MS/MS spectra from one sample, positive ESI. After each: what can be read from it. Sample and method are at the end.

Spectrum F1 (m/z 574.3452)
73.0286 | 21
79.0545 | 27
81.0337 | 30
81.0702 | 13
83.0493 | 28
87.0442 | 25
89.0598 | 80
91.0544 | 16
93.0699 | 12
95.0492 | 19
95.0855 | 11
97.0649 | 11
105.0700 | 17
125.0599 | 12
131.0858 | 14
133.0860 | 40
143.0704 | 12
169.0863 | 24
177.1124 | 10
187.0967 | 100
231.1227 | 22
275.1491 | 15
Low-mass fragments fit 143.0704 C7H11O3+, 131.0858 C10H11+, 125.0599 C7H9O2+, 105.0700 C8H9+, 97.0649 C6H9O+, 95.0855 C7H11+, 95.0492 C6H7O+, 93.0699 C7H9+, 91.0544 C7H7+, 89.0598 C4H9O2+, 87.0442 C4H7O2+, 83.0493 C5H7O+, 81.0702 C6H9+, 81.0337 C5H5O+, 79.0545 C6H7+, 73.0286 C3H5O2+. Commonly read as 91.0544 (benzyl or tropylium), 89.0598 (polyethylene glycol unit), though other structures fit. It comes off at 3.5 min.

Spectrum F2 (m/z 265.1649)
58.0418 | 27
71.0496 | 4
73.0288 | 100 = C3H5O2+
73.0651 | 2
74.0322 | 2
80.0547 | 35
87.0442 | 9 = C4H7O2+
89.0599 | 69 = C4H9O2+
102.0676 | 22
111.0731 | 3
124.0807 | 7
133.0861 | 27
177.1122 | 5
239.1489 | 3
Tentatively 18-Crown-6, C1COCCOCCOCCOCCOCCO1 (C12H24O6, [M+H]+). (p = 0.52). It comes off at 3.8 min.
Candidates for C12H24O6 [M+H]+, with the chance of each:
- 18-Crown-6, C1COCCOCCOCCOCCOCCO1, p=52%
- not listed, p=48%

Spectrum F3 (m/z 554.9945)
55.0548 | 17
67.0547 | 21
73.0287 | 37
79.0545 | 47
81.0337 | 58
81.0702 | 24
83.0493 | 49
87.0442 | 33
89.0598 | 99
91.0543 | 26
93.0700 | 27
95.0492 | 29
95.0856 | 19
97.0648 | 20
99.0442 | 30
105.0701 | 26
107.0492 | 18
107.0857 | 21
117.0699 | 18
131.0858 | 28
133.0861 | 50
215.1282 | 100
Low-mass fragments fit 131.0858 C10H11+, 117.0699 C9H9+, 107.0857 C8H11+, 107.0492 C7H7O+, 105.0701 C8H9+, 99.0442 C5H7O2+, 97.0648 C6H9O+, 95.0856 C7H11+, 95.0492 C6H7O+, 93.0700 C7H9+, 91.0543 C7H7+, 89.0598 C4H9O2+, 87.0442 C4H7O2+, 83.0493 C5H7O+, 81.0702 C6H9+, 81.0337 C5H5O+, 79.0545 C6H7+, 73.0287 C3H5O2+, 67.0547 C5H7+, 55.0548 C4H7+. Commonly read as 91.0543 (benzyl or tropylium), 89.0598 (polyethylene glycol unit), though other structures fit. It comes off at 4.0 min.

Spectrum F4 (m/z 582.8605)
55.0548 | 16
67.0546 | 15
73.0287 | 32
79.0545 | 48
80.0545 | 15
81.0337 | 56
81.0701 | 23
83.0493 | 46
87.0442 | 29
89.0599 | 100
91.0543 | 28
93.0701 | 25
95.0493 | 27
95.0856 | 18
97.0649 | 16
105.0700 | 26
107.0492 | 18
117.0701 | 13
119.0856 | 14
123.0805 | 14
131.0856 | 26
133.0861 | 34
Low-mass fragments fit 131.0856 C10H11+, 123.0805 C8H11O+, 119.0856 C9H11+, 117.0701 C9H9+, 107.0492 C7H7O+, 105.0700 C8H9+, 97.0649 C6H9O+, 95.0856 C7H11+, 95.0493 C6H7O+, 93.0701 C7H9+, 91.0543 C7H7+, 89.0599 C4H9O2+, 87.0442 C4H7O2+, 83.0493 C5H7O+, 81.0701 C6H9+, 81.0337 C5H5O+, 79.0545 C6H7+, 73.0287 C3H5O2+, 67.0546 C5H7+, 55.0548 C4H7+. Commonly read as 91.0543 (benzyl or tropylium), 89.0599 (polyethylene glycol unit), though other structures fit. It comes off at 4.3 min.

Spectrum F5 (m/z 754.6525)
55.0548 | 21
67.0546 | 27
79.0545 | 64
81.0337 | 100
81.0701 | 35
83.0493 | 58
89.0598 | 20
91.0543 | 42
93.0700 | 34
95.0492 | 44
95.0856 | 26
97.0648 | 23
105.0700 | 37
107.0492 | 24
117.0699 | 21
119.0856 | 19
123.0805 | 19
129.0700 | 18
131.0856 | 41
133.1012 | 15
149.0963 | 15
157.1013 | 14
Formula candidates: C45H88NO7+, score 0.40; C52H84NO2+, score 0.16. Low-mass fragments fit 157.1013 C12H13+, 149.0963 C10H13O+, 131.0856 C10H11+, 129.0700 C10H9+, 123.0805 C8H11O+, 119.0856 C9H11+, 117.0699 C9H9+, 107.0492 C7H7O+, 105.0700 C8H9+, 97.0648 C6H9O+, 95.0856 C7H11+, 95.0492 C6H7O+, 93.0700 C7H9+, 91.0543 C7H7+, 89.0598 C4H9O2+, 83.0493 C5H7O+, 81.0701 C6H9+, 81.0337 C5H5O+, 79.0545 C6H7+, 67.0546 C5H7+, 55.0548 C4H7+. Commonly read as 91.0543 (benzyl or tropylium), 89.0598 (polyethylene glycol unit), though other structures fit. It comes off at 4.4 min.

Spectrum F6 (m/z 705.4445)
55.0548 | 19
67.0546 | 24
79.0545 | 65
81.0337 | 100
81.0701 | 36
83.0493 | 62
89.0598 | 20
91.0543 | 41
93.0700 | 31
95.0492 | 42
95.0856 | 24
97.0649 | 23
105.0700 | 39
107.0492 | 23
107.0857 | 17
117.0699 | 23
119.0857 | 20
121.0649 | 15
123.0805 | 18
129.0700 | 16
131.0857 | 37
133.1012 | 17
Formula candidates: C36H65O13+, score 0.12. Low-mass fragments fit 131.0857 C10H11+, 129.0700 C10H9+, 123.0805 C8H11O+, 121.0649 C8H9O+, 119.0857 C9H11+, 117.0699 C9H9+, 107.0857 C8H11+, 107.0492 C7H7O+, 105.0700 C8H9+, 97.0649 C6H9O+, 95.0856 C7H11+, 95.0492 C6H7O+, 93.0700 C7H9+, 91.0543 C7H7+, 89.0598 C4H9O2+, 83.0493 C5H7O+, 81.0701 C6H9+, 81.0337 C5H5O+, 79.0545 C6H7+, 67.0546 C5H7+, 55.0548 C4H7+. Commonly read as 91.0543 (benzyl or tropylium), 89.0598 (polyethylene glycol unit), though other structures fit. It comes off at 4.4 min.

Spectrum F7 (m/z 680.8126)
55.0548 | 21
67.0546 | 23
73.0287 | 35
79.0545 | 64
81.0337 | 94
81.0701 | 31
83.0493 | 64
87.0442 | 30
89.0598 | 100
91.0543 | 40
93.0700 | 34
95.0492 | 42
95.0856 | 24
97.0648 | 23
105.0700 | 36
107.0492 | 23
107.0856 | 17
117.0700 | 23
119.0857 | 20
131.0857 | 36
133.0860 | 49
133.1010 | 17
Low-mass fragments fit 131.0857 C10H11+, 119.0857 C9H11+, 117.0700 C9H9+, 107.0856 C8H11+, 107.0492 C7H7O+, 105.0700 C8H9+, 97.0648 C6H9O+, 95.0856 C7H11+, 95.0492 C6H7O+, 93.0700 C7H9+, 91.0543 C7H7+, 89.0598 C4H9O2+, 87.0442 C4H7O2+, 83.0493 C5H7O+, 81.0701 C6H9+, 81.0337 C5H5O+, 79.0545 C6H7+, 73.0287 C3H5O2+, 67.0546 C5H7+, 55.0548 C4H7+. Commonly read as 91.0543 (benzyl or tropylium), 89.0598 (polyethylene glycol unit), though other structures fit. It comes off at 4.5 min.

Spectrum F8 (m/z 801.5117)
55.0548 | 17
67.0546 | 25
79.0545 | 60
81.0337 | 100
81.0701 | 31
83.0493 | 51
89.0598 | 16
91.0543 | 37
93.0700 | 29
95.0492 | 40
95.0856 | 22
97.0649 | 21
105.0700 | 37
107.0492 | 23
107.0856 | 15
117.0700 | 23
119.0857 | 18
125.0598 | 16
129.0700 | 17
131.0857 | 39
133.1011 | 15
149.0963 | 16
Low-mass fragments fit 149.0963 C10H13O+, 131.0857 C10H11+, 129.0700 C10H9+, 125.0598 C7H9O2+, 119.0857 C9H11+, 117.0700 C9H9+, 107.0856 C8H11+, 107.0492 C7H7O+, 105.0700 C8H9+, 97.0649 C6H9O+, 95.0856 C7H11+, 95.0492 C6H7O+, 93.0700 C7H9+, 91.0543 C7H7+, 89.0598 C4H9O2+, 83.0493 C5H7O+, 81.0701 C6H9+, 81.0337 C5H5O+, 79.0545 C6H7+, 67.0546 C5H7+, 55.0548 C4H7+. Commonly read as 91.0543 (benzyl or tropylium), 89.0598 (polyethylene glycol unit), though other structures fit. It comes off at 4.7 min.

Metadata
Instrument: Q Exactive
Run type: blank
Method: C18 RP-UHPLC Q Exactive positive
Project: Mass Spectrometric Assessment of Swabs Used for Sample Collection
